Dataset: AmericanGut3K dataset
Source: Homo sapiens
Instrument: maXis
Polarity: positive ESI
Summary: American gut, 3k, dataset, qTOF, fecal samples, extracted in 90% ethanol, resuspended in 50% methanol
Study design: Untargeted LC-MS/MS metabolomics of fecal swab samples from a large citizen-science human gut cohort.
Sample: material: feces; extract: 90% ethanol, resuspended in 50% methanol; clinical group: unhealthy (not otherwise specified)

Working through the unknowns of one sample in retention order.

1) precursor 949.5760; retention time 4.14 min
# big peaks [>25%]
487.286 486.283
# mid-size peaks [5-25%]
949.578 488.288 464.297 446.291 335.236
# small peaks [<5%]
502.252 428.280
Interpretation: Tentative composition C52H82N2NaO12+. This ion alone may not settle the call.
Peaks: m/z 335.236 C24H31O+; m/z 428.280 C26H38NO4+; m/z 949.578 precursor

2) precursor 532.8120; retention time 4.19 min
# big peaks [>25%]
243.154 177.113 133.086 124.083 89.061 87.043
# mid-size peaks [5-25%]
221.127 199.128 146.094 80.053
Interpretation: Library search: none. No confident formula. Low-mass fragments fit 87.043 C4H7O2+.

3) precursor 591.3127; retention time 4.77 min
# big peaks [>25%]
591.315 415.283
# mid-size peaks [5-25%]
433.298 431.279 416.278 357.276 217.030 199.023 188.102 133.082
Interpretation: Tentatively deoxycholic acid 3-glucuronide, CC(CCC(=O)O)C1CCC2C3CCC4CC(OC5OC(C(=O)O)C(O)C(O)C5O)CCC4(C)C3CC(O)C12C or a related isomer (C30H48O10, [M+Na]+). Likely class: Steroids and steroid derivatives.
Peaks: m/z 199.023 C8H7O6+; m/z 431.279 C26H39O5+; m/z 591.315 precursor
